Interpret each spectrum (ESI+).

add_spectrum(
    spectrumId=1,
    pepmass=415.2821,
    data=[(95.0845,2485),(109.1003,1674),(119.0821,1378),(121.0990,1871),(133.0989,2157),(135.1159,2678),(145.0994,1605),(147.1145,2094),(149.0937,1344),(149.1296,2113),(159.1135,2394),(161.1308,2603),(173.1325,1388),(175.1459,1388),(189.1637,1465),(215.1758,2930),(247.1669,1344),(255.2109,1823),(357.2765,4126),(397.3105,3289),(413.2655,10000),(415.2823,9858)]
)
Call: By mass alone: 161.1308 C12H17+, 145.0994 C11H13+, 135.1159 C10H15+, 109.1003 C8H13+, 95.0845 C7H11+. tR 5.4 min.

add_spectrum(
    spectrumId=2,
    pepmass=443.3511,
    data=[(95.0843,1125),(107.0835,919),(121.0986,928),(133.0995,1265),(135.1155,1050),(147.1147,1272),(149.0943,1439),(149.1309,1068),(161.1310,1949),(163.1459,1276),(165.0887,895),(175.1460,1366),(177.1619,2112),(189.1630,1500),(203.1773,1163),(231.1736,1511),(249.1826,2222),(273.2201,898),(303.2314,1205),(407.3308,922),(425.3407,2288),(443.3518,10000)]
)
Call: By mass alone: 161.1310 C12H17+, 149.1309 C11H17+, 135.1155 C10H15+, 133.0995 C10H13+, 95.0843 C7H11+. tR 5.5 min.

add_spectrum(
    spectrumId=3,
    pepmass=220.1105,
    data=[(65.0380,322),(92.0479,2664,"C6H6N+"),(93.0546,654),(115.0524,4307,"C9H7+"),(116.0580,531),(128.0598,7368),(129.0630,676),(142.0639,1976,"C10H8N+ (loss of C6H6)"),(143.0706,10000),(144.0744,948),(178.0771,227),(202.0758,811),(203.0838,757,"C16H11+ (loss of NH3)"),(204.0786,1050,"C15H10N+ (loss of CH4)"),(205.0874,850),(218.0951,720),(220.1105,5464,"C16H14N+ (precursor)")]
)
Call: Likely N-phenyl-2H-naphthalen-1-imine, C1=Cc2ccccc2C(=Nc2ccccc2)C1 (C16H13N, [M+H]+). Likely class: Naphthalenes. tR 5.6 min.
Structure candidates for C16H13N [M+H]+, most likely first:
0.72 N-phenyl-2H-naphthalen-1-imine, C1=Cc2ccccc2C(=Nc2ccccc2)C1
0.06 N-phenyl-1H-naphthalen-2-imine, C1=Cc2ccccc2CC1=Nc1ccccc1
0.22 none of these

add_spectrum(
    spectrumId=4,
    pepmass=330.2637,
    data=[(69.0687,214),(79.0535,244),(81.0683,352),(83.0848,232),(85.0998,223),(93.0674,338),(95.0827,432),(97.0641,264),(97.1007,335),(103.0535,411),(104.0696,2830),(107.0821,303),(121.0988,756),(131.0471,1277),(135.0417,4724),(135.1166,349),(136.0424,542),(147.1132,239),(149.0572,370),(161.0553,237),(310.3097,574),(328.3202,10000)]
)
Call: Composition C18H36NO4+; not identified further. This scan alone may not settle the call. tR 5.7 min.

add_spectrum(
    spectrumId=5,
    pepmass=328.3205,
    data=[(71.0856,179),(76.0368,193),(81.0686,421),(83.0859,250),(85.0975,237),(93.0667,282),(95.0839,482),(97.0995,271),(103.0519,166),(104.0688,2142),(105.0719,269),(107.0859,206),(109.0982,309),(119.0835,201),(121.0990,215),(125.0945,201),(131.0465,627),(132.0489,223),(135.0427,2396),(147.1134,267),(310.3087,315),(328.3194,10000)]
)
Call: Composition C20H42NO2+; not identified further. tR 5.7 min.

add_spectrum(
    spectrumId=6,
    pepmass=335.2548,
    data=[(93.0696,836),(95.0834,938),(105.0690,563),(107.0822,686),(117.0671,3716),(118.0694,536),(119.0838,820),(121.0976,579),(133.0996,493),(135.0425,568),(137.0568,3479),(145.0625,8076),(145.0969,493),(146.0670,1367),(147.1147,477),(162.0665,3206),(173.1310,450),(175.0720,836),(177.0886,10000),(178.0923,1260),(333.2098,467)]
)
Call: Composition C19H36NaO3+; not identified further. This ion alone may not settle the call. tR 5.7 min.

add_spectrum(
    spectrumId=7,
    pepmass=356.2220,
    data=[(81.0680,2462,"C6H9+"),(93.0685,2600,"C7H9+"),(95.0837,4473,"C7H11+"),(105.0679,2004,"C8H9+"),(107.0840,6079,"C8H11+"),(109.0991,5356,"C8H13+"),(119.0833,2190,"C9H11+"),(121.0989,5903,"C9H13+"),(123.1150,1444,"C9H15+"),(131.0473,2250,"C9H7O+"),(133.0990,2671,"C10H13+"),(135.0425,10000,"C8H7O2+"),(135.1152,9399,"C10H15+"),(147.1151,2566,"C11H15+"),(149.1307,8604,"C11H17+"),(159.1144,1698,"C12H15+"),(161.1305,2441,"C12H17+"),(163.1466,4678,"C12H19+"),(175.1463,1721,"C13H19+"),(181.1200,1556,"C11H17O2+"),(195.1372,3145,"C12H19O2+"),(249.1834,1510,"C16H25O2+")]
)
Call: Tentative composition C22H30NO3+. tR 5.8 min.

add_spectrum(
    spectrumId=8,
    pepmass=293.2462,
    data=[(67.0540,1037,"C5H7+"),(79.0533,777,"C6H7+"),(81.0679,3274,"C6H9+"),(83.0478,679,"C5H7O+"),(83.0837,1093,"C6H11+"),(91.0531,1367,"C7H7+"),(93.0683,3689,"C7H9+"),(95.0474,6206,"C6H7O+"),(95.0832,3074,"C7H11+"),(105.0687,967,"C8H9+"),(107.0829,2917),(109.0968,2014),(113.0577,10000,"C6H9O2+"),(114.0595,688),(119.0835,1410,"C9H11+"),(121.0984,2930),(123.1134,972),(135.1154,2610,"C10H15+"),(147.1126,1339),(149.1303,3149,"C11H17+"),(161.1296,814,"C12H17+"),(163.1460,1768,"C12H19+")]
)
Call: Likely formula C19H32O2 ([M+H]+, ion C19H33O2+). tR 5.9 min.

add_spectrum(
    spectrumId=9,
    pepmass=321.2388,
    data=[(67.0532,1637,"C5H7+"),(79.0529,2231,"C6H7+"),(81.0686,2683,"C6H9+"),(87.0433,1172,"C4H7O2+"),(91.0521,2822),(93.0681,2469,"C7H9+"),(95.0471,3601,"C6H7O+"),(95.0839,3618,"C7H11+"),(105.0675,2152),(107.0835,2123,"C8H11+"),(109.0994,2063,"C8H13+"),(113.0573,10000),(119.0827,1157),(121.0989,2812,"C9H13+"),(123.1143,1323),(133.0984,2522),(135.1140,2206),(145.0997,914,"C11H13+"),(147.1155,1547,"C11H15+"),(149.1306,1210,"C11H17+"),(161.1291,837),(321.2395,8423,"C18H34NaO3+ (precursor)")]
)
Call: Tentatively 10-Oxooctadecanoic acid, CCCCCCCCC(=O)CCCCCCCCC(=O)O (C18H34O3, [M+Na]+). Likely class: Fatty Acyls. This ion alone may not settle the call. tR 6.1 min.

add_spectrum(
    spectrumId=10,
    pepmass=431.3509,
    data=[(95.0834,206),(151.0732,10000,"C9H11O2+"),(152.0770,881),(161.1305,333),(165.0895,373),(177.0890,405,"C11H13O2+"),(191.1043,382),(203.1061,206),(205.1204,258),(217.1206,342),(221.1152,662,"C13H17O3+"),(231.1361,295),(255.2091,1089,"C19H27+"),(271.2028,207),(273.2195,1078,"C19H29O+"),(431.3480,209,"C28H47O3+ (precursor)")]
)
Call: Likely formula C28H46O3 ([M+H]+, ion C28H47O3+). Likely class: Prenol lipids. tR 6.2 min.
Structure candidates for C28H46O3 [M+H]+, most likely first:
0.08 Cc1c(O)cc2c(c1C)OC(C)(C(=O)CCC(C)CCCC(C)CCCC(C)C)CC2 (in silico)
0.04 Cc1c(O)cc2c(c1C)OC(C)(CCCC(C)CCCC(C)CCCC(C)C)CC2=O
0.88 none of these

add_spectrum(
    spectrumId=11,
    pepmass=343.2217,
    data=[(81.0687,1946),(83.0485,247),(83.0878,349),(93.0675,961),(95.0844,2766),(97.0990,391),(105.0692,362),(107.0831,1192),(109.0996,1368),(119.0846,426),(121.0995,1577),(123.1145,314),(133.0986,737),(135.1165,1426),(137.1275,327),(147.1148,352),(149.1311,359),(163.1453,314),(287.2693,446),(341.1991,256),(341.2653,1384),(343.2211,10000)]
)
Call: By mass alone: 149.1311 C11H17+, 135.1165 C10H15+, 119.0846 C9H11+, 105.0692 C8H9+, 97.0990 C7H13+, 95.0844 C7H11+, 81.0687 C6H9+. Ranked ion formulas (unconfirmed): C17H31N2O5+ (score 0.37, explains 80%). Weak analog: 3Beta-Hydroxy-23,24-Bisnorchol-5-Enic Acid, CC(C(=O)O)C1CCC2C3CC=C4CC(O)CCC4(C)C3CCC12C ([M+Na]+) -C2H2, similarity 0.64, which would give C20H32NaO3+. tR 6.3 min.

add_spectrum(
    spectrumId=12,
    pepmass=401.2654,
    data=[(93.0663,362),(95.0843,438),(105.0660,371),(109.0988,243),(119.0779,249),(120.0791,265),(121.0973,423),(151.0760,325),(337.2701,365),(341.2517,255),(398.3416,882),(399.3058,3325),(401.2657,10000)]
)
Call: Tentative composition C23H38NaO4+. This ion alone may not settle the call. tR 6.5 min.

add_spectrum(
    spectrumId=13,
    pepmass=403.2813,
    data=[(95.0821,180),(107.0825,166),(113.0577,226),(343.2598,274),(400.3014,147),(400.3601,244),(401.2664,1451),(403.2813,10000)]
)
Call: Tentative composition C23H40NaO4+. This scan alone may not settle the call. tR 6.7 min.

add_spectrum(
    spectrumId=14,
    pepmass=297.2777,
    data=[(69.0691,3184,"C5H9+"),(79.0531,3145,"C6H7+"),(81.0686,4358,"C6H9+"),(83.0844,5938,"C6H11+"),(93.0685,6079,"C7H9+"),(95.0839,6021,"C7H11+"),(97.0627,4009,"C6H9O+"),(97.0997,5220,"C7H13+"),(107.0835,7729,"C8H11+"),(109.0989,4443,"C8H13+"),(111.0781,3123,"C7H11O+"),(111.1153,2649,"C8H15+"),(121.0987,9185,"C9H13+"),(125.0941,1666,"C8H13O+"),(135.1148,10000,"C10H15+"),(139.1090,2117,"C9H15O+"),(149.1307,5986,"C11H17+"),(153.1248,1593,"C10H17O+"),(163.1458,2452,"C12H19+"),(177.1613,1954),(247.2420,2981),(265.2505,2261,"C18H33O+ (loss of CH4O)")]
)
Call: Likely formula C19H36O2 ([M+H]+, ion C19H37O2+). Likely class: Fatty Acyls. tR 6.7 min.

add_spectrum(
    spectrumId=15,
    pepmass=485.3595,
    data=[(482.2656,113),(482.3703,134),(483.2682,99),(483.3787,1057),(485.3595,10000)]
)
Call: Composition C29H50NaO4+; not identified further. This ion alone may not settle the call. tR 6.8 min.

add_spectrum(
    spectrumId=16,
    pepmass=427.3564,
    data=[(95.0827,527),(119.0810,590),(133.0992,778,"C10H13+"),(135.1129,582),(147.1135,1100),(149.0943,1031,"C10H13O+"),(149.1322,687),(159.1152,723,"C12H15+"),(161.1306,540,"C12H17+"),(163.1441,576),(165.0891,10000,"C10H13O2+"),(166.0910,1389),(175.1475,825,"C13H19+"),(177.0902,844,"C11H13O2+"),(177.1617,592,"C13H21+"),(189.1615,1016,"C14H21+"),(191.1051,1048,"C12H15O2+"),(201.1619,825,"C15H21+"),(205.1191,1031,"C13H17O2+"),(215.1773,879,"C16H23+"),(409.3502,679),(427.3544,618,"C29H47O2+ (precursor)")]
)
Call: Tentative composition C29H47O2+. Likely class: Prenol lipids. tR 6.8 min.
Structure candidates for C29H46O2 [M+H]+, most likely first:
0.44 CC(C)=CCCC(C)=CCCC(C)CCCC1(C)CCc2c(C)c(O)c(C)c(C)c2O1
0.04 CC(C)=CCCC(C)=CCCC(C)=CCCC(C)CCc1c(C)c(O)c(C)c(C)c1O
0.52 none of these

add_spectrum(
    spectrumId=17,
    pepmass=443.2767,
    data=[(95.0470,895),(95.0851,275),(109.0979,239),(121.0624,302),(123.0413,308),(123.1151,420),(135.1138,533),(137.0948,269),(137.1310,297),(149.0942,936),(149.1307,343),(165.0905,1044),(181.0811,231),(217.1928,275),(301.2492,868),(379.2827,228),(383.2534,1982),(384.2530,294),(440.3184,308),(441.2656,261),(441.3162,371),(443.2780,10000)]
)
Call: Neutral losses: C2H4O2 to 383.2534. By mass alone: 149.1307 C11H17+, 137.1310 C10H17+, 95.0851 C7H11+. tR 6.9 min.

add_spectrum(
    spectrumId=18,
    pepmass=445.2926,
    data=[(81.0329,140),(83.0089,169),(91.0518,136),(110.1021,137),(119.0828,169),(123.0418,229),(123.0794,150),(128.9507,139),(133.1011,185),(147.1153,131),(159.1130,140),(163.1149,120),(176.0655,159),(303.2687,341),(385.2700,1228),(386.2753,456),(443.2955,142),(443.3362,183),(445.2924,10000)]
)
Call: Neutral losses: C2H4O2 to 385.2700. By mass alone: 147.1153 C11H15+. tR 7.1 min.

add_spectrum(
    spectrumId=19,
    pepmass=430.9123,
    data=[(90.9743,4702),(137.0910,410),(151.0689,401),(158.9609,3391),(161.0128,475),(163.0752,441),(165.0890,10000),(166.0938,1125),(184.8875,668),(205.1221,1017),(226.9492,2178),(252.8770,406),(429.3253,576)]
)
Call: Likely salt cluster ion: C6O6F9Na4+. tR 7.3 min.

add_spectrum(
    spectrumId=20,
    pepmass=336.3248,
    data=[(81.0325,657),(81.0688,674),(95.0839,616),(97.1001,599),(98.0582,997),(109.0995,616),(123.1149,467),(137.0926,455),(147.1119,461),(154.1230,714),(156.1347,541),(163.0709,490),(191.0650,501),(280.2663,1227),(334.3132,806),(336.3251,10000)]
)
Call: Composition C22H42NO+; not identified further. This scan alone may not settle the call. tR 7.4 min.

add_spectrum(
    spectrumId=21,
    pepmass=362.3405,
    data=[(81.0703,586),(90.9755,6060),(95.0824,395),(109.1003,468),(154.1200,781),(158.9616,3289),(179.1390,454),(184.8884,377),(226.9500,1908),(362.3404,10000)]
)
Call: By mass alone: 109.1003 C8H13+, 81.0703 C6H9+. tR 7.4 min.

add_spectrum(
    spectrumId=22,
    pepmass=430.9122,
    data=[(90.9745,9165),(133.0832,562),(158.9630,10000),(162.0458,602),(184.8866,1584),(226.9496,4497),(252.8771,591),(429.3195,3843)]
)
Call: Likely salt cluster ion: C6H6O12Na7+. tR 8.0 min.

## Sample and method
Species: Homo sapiens
MS platform: maXis
Preparation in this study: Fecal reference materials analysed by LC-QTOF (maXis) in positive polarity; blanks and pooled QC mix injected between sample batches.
Material: homogenized human fecal material
Method: positive polarity, maXis Q-TOF
Data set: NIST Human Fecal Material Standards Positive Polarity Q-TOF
